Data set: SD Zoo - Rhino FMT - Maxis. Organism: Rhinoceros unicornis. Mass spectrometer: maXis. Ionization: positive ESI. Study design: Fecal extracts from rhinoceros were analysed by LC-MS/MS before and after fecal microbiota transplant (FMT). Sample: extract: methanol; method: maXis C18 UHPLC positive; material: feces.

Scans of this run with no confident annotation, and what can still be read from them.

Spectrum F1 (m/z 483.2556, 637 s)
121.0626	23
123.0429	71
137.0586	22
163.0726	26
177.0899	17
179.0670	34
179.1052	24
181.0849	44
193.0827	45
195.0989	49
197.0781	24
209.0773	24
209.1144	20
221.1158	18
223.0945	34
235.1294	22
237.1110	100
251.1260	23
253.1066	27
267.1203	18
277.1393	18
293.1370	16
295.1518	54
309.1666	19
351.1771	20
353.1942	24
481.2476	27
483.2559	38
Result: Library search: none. Formula: undetermined.

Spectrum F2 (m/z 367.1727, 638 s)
121.0625	33	C6H10NaO+
123.0421	34
125.0203	8	C4H6NaO3+
137.0580	10	C6H10NaO2+
164.0804	8
165.0521	9	C7H10NaO3+
177.0886	11	C9H14NaO2+
179.0680	53	C8H12NaO3+
179.1059	9
181.0842	25	C8H14NaO3+
183.0627	28	C7H12NaO4+
193.0828	18	C9H14NaO3+
195.0996	24	C9H16NaO3+
209.0784	22	C9H14NaO4+
221.0820	8
223.0933	10	C10H16NaO4+
235.0949	15	C11H16NaO4+
235.1313	16	C12H20NaO3+
237.1090	100
238.1157	9
251.0902	10	C11H16NaO5+
293.1364	20	C14H22NaO5+ (loss of C3H6O2)
295.1571	8	C16H23O5+ (loss of CH5NaO2)
307.1487	15
309.1696	20
365.1529	9
365.1942	13
367.1712	15	C17H28NaO7+ precursor
Result: C17H28NaO7+; most likely C17H28O7 as [M+Na]+. No structure assigned. This scan alone may not settle the call.

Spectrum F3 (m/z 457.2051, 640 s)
121.0624	18	C6H10NaO+
123.0414	100
137.0575	40	C6H10NaO2+
165.0518	19	C7H10NaO3+
179.1042	15	C9H16NaO2+
181.0843	56	C8H14NaO3+
183.0628	28	C7H12NaO4+
193.0820	21
195.1003	28	C9H16NaO3+
197.0785	46	C8H14NaO4+
209.0779	41	C9H14NaO4+
223.0947	21	C10H16NaO4+
235.1300	17	C12H20NaO3+
237.1087	39
251.1235	15
253.1069	21
253.1417	15	C12H22NaO4+
255.1215	25
267.1187	32
269.1329	25
279.1179	11
295.1501	29
323.1471	12	C15H24NaO6+
325.1634	21	C15H26NaO6+
329.1593	19
387.2006	11
455.2259	18
455.2587	16
Result: C20H34NaO10+; most likely C20H34O10 as [M+Na]+. No structure assigned. This scan alone may not settle the call.

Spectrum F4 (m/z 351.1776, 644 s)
80.9504	9
90.9767	18
121.0644	7	C8H9O+
123.0417	11
137.0584	10	C6H10NaO2+
163.0734	17	C8H12NaO2+
179.0682	36	C8H12NaO3+
181.0850	20	C8H14NaO3+
193.0842	12	C9H14NaO3+
203.1055	7	C11H16NaO2+
205.0822	8
209.0792	13	C9H14NaO4+
221.1136	11
223.0959	11
235.0949	88	C11H16NaO4+
236.0975	10
237.1091	26
251.1228	12
265.1426	11
291.1190	12	C14H20NaO5+ (loss of C3H8O)
291.1568	13	C15H24NaO4+ (loss of C2H4O2)
291.2361	8
293.1356	100	C14H22NaO5+ (loss of C3H6O)
293.1740	9
294.1412	15
295.1456	11
349.1793	20
351.1790	56	C17H28NaO6+ precursor
Result: C17H28NaO6+; most likely C17H28O6 as [M+Na]+. No structure assigned.

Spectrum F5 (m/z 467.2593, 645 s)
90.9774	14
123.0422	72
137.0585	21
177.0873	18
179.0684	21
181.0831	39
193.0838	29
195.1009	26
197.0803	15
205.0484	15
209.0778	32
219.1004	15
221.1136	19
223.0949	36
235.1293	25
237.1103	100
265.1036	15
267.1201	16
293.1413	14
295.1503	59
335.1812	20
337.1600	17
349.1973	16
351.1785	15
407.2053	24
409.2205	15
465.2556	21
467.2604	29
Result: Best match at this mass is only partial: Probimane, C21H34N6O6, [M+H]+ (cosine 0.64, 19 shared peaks). Formula: undetermined.

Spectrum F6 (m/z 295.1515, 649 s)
90.9777	21
111.0808	5	C7H11O+
123.0422	24
132.9872	2
137.0582	4	C6H10NaO2+
144.0951	2
158.9644	8
163.0692	2
177.0882	3
179.0369	2
179.0684	100	C8H12NaO3+
180.0707	6
181.0830	7	C8H14NaO3+
193.0797	2
195.0987	20	C9H16NaO3+
205.0835	3
207.0986	3
219.1004	3
221.1095	4
223.0914	6
235.0937	21	C11H16NaO4+ (loss of C3H8O)
235.1287	12
237.1094	97
238.1108	12
254.2832	3
293.1347	10
293.1719	7
295.1528	16	C14H24NaO5+ precursor
Result: Ion formula probably C14H24NaO5+.
Ranked candidates for C14H24O5 [M+Na]+: 1,2-bis[(4S)-2,2-dimethyl-1,3-dioxolan-4-yl]but-3-en-2-ol, C=CC(O)(CC1COC(C)(C)O1)C1COC(C)(C)O1 (0.16); something else (0.84)

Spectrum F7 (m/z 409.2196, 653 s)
123.0419	45
137.0582	19	C6H10NaO2+
147.0022	14
163.0743	14	C8H12NaO2+
177.0882	24	C9H14NaO2+
179.0680	56	C8H12NaO3+
179.1060	15
183.0638	12	C7H12NaO4+
193.0857	27
195.0994	30	C9H16NaO3+
209.0786	12	C9H14NaO4+
221.1138	16	C11H18NaO3+
223.0951	27	C10H16NaO4+
235.0933	12	C11H16NaO4+
235.1313	24	C12H20NaO3+
237.1102	100
251.1257	20	C12H20NaO4+
267.1221	13
277.1412	24	C14H22NaO4+
291.1566	13	C15H24NaO4+
293.1334	16
295.1521	12	C14H24NaO5+
349.1641	23	C17H26NaO6+ (loss of C3H8O)
349.1972	14	C18H30NaO5+ (loss of C2H4O2)
351.1800	32
407.2024	29
407.2404	19
409.2195	59	C20H34NaO7+ precursor
Result: C20H34NaO7+; most likely C20H34O7 as [M+Na]+. No structure assigned. This scan alone may not settle the call.

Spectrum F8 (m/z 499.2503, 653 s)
90.9769	38
123.0420	100
137.0591	27
158.9629	27
177.0894	15	C9H14NaO2+
179.0665	29
181.0842	67	C8H14NaO3+
183.0608	18
193.0825	25
195.0988	39	C9H16NaO3+
197.0787	28	C8H14NaO4+
209.0800	21
211.0965	19
221.1148	15	C11H18NaO3+
223.0935	20	C10H16NaO4+
226.9513	45
235.1303	37	C12H20NaO3+
237.1083	87
251.0901	16	C11H16NaO5+
251.1279	33
253.1032	21	C20H13+
255.1217	28
267.1209	16	C12H20NaO5+
295.1513	54	C14H24NaO5+
309.1668	34	C15H26NaO5+
311.1480	18
369.1898	24
497.2654	33
Result: Ion formula probably C23H40NaO10+. This scan alone may not settle the call.

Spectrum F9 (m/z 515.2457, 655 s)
121.0630	18
123.0419	100
124.0468	18
137.0573	49
163.0716	17	C5H11N2O4+
179.0675	23
181.0826	67
193.0858	34	C11H13O3+
195.1004	43	C7H11N6O+
197.0779	59
209.0788	24
209.1142	17
211.0917	29
235.1287	15	C9H19N2O5+
237.1109	82
239.1272	16
251.1260	33
253.1030	17
255.1204	32
267.1220	19
279.1179	19
293.1328	15
295.1513	32
309.1676	22
311.1471	31
325.1609	32
329.1603	16
515.2516	15	C21H35N6O9+ precursor
Result: Ion formula probably C21H35N6O9+. The call may need more than this one scan.

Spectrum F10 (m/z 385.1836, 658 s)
95.0471	13	C4H8NaO+
121.0638	40	C6H10NaO+
123.0422	86
125.0225	18
137.0594	38	C8H9O2+
138.0620	12
163.0714	13
164.0808	18
165.0536	11	C7H10NaO3+
177.0867	16
179.0674	27	C8H12NaO3+
179.1044	16	C9H16NaO2+
181.0824	45
183.0628	53	C7H12NaO4+
193.0832	15	C9H14NaO3+
195.0996	28	C9H16NaO3+
197.0769	19
223.0923	19
235.1318	14
237.1086	47
251.1273	17
253.1021	13
253.1349	12
255.1207	100	C11H20NaO5+
256.1218	12
295.1525	22	C14H24NaO5+ (loss of C3H6O3)
383.2038	20
383.2832	13
Result: Ion formula probably C17H30NaO8+.

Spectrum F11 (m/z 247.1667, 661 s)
107.0605	6	C6H7N2+
124.0871	100	C6H10N3+
125.0901	6
148.0867	20	C8H10N3+ (loss of C4H9N3)
149.0875	4
165.1149	10	C8H13N4+ (loss of C4H6N2)
189.1159	3
191.0694	2
Result: Ion formula probably C12H19N6+.

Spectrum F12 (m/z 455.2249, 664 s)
121.0629	24	C6H10NaO+
123.0421	100
137.0567	25	C6H10NaO2+
153.0522	12	C6H10NaO3+
165.0524	19	C7H10NaO3+
179.0674	38	C8H12NaO3+
181.0833	37	C8H14NaO3+
183.0641	21	C7H12NaO4+
193.0840	46	C9H14NaO3+
195.0995	42	C9H16NaO3+
197.0785	20	C8H14NaO4+
209.0769	40
211.0938	14	C9H16NaO4+
221.1129	12
223.0951	18	C10H16NaO4+
237.1095	51
251.1240	16
255.1182	14
267.1200	28	C12H20NaO5+
281.1405	12	C15H21O5+
283.1154	13	C12H20NaO6+
295.1490	25
296.1558	11
323.1503	23	C15H24NaO6+
325.1635	17
453.2097	17
453.2411	18
455.2270	21	C21H36NaO9+ precursor
Result: C21H36NaO9+; most likely C21H36O9 as [M+Na]+. No structure assigned. This scan alone may not settle the call.

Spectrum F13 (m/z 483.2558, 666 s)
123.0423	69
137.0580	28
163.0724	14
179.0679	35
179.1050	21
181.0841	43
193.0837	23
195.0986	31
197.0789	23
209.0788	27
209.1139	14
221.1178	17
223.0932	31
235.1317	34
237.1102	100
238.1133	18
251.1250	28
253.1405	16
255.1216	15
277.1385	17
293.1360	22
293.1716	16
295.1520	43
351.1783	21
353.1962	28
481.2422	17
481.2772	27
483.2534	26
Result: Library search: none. Formula candidates: C23H40NaO9+ (score 0.11, explains 92%).

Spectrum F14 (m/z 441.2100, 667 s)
121.0636	23	C6H10NaO+
123.0417	95
137.0577	34	C6H10NaO2+
177.0889	25	C9H14NaO2+
179.0677	31	C8H12NaO3+
179.1053	20	C9H16NaO2+
181.0838	47	C8H14NaO3+
183.0629	17	C7H12NaO4+
193.0849	43	C9H14NaO3+
195.0980	46
197.0776	20	C8H14NaO4+
209.0791	25	C9H14NaO4+
221.1137	23
223.0941	28	C10H16NaO4+
235.1291	24
237.1104	100
237.1465	16	C12H22NaO3+
251.0885	17	C11H16NaO5+
251.1232	52
253.1054	23	C11H18NaO5+
255.1205	45	C11H20NaO5+
267.1196	35	C12H20NaO5+
269.1373	17
279.1205	19	C13H20NaO5+
295.1540	25
309.1286	17
311.1467	26	C14H24NaO6+
439.2305	24
Result: C20H34NaO9+; most likely C20H34O9 as [M+Na]+. No structure assigned. This scan alone may not settle the call.

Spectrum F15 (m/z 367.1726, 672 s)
121.0618	20	C6H10NaO+
123.0419	47
137.0583	15	C6H10NaO2+
163.0736	11	C8H12NaO2+
165.0531	7	C7H10NaO3+
177.0903	8
179.0681	44	C8H12NaO3+
179.1028	13
181.0843	30	C8H14NaO3+
183.0623	27	C7H12NaO4+
193.0822	20
195.0994	23	C9H16NaO3+
221.0805	9	C10H14NaO4+
223.0919	17
235.1333	15
237.1097	100
238.1119	9
251.1253	11	C12H20NaO4+
277.1397	9	C14H22NaO4+ (loss of C3H6O3)
293.1370	11
295.1491	15
307.1505	11	C15H24NaO5+ (loss of C2H4O2)
309.1329	12
309.1661	15	C15H26NaO5+ (loss of C2H2O2)
311.1480	9
365.1587	8
365.1930	19
367.1717	18	C17H28NaO7+ precursor
Result: C17H28NaO7+; most likely C17H28O7 as [M+Na]+. No structure assigned. This scan alone may not settle the call.

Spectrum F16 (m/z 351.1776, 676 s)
90.9775	12
123.0421	17
149.0210	6	C6H6NaO3+
163.0736	6	C8H12NaO2+
177.0874	6
179.0674	23	C8H12NaO3+
180.0728	9
181.0828	14	C8H14NaO3+
191.0662	5
193.0821	13
219.0998	6	C11H16NaO3+
221.1141	16	C11H18NaO3+
223.0944	13	C10H16NaO4+
235.0936	69	C11H16NaO4+
235.1319	13
236.0979	7
237.1104	30
238.1112	6
251.0906	6	C11H16NaO5+
251.1255	7	C12H20NaO4+
291.1233	8	C14H20NaO5+ (loss of C3H8O)
291.1570	21	C15H24NaO4+ (loss of C2H4O2)
293.1343	100
294.1399	13
295.1511	8	C14H24NaO5+ (loss of C3H4O)
349.1719	17
349.1904	18
351.1778	49	C17H28NaO6+ precursor
Result: C17H28NaO6+; most likely C17H28O6 as [M+Na]+. No structure assigned.

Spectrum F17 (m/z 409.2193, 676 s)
123.0416	31
137.0577	15	C6H10NaO2+
163.0762	12	C10H11O2+
177.0900	35	C9H14NaO2+
179.0682	58	C8H12NaO3+
179.1031	12
181.0824	18
183.0629	14	C7H12NaO4+
193.0818	18
195.0990	21	C9H16NaO3+
205.0442	12
205.0849	13	C10H14NaO3+
209.0792	28	C9H14NaO4+
221.1134	12
223.0949	40	C10H16NaO4+
235.0952	12	C11H16NaO4+
235.1310	17	C12H20NaO3+
237.1094	100
238.1118	13
277.1397	13	C14H22NaO4+
291.1571	15	C15H24NaO4+
293.1327	14
295.1511	25	C14H24NaO5+
349.1607	15	C17H26NaO6+ (loss of C3H8O)
349.1967	20
351.1761	34	C17H28NaO6+ (loss of C3H6O)
407.1996	22
409.2197	57	C20H34NaO7+ precursor
Result: Ion formula probably C20H34NaO7+. This scan alone may not settle the call.

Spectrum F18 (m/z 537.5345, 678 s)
123.0417	5
137.0564	2
177.0886	3
179.0678	3
179.1047	2
181.0822	4
191.0678	2
193.0810	5
195.0974	4
197.0774	3
200.9508	2
209.0784	4
235.1287	3
237.1095	9
251.1228	3
255.1218	2
281.2949	19	C18H37N2+
282.2789	100	C18H36NO+
283.2821	25
293.1372	3
295.1491	6
299.3058	23	C18H39N2O+
300.3095	5
307.1487	3
351.1825	2
353.1937	2
537.5333	3	C34H69N2O2+ precursor
Result: C34H69N2O2+; most likely C34H68N2O2 as [M+H]+. No structure assigned. This scan alone may not settle the call.
Ranked candidates for C34H68N2O2 [M+H]+: N-[2-(hexadecanoylamino)ethyl]hexadecanamide, CCCCCCCCCCCCCCCC(=O)NCCNC(=O)CCCCCCCCCCCCCCC (0.44); something else (0.56)

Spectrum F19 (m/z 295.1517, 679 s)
90.9771	27
123.0419	22
137.0574	3
158.9641	11
163.0741	6	C8H12NaO2+
165.0520	3
179.0678	100	C8H12NaO3+
180.0683	6
181.0832	5	C8H14NaO3+
195.0986	19	C9H16NaO3+
196.1005	2
207.1032	2
221.1175	6
226.9513	2
235.0946	16	C11H16NaO4+ (loss of C3H8O)
235.1305	11	C12H20NaO3+ (loss of C2H4O2)
236.0960	2
236.1300	2
237.1093	99
238.1135	15
239.0907	2
263.1255	2
279.1229	2
293.1307	5
293.1690	9
295.1529	17	C14H24NaO5+ precursor
Result: Ion formula probably C14H24NaO5+.
Ranked candidates for C14H24O5 [M+Na]+: 1,2-bis[(4S)-2,2-dimethyl-1,3-dioxolan-4-yl]but-3-en-2-ol, C=CC(O)(CC1COC(C)(C)O1)C1COC(C)(C)O1 (0.16); something else (0.84)
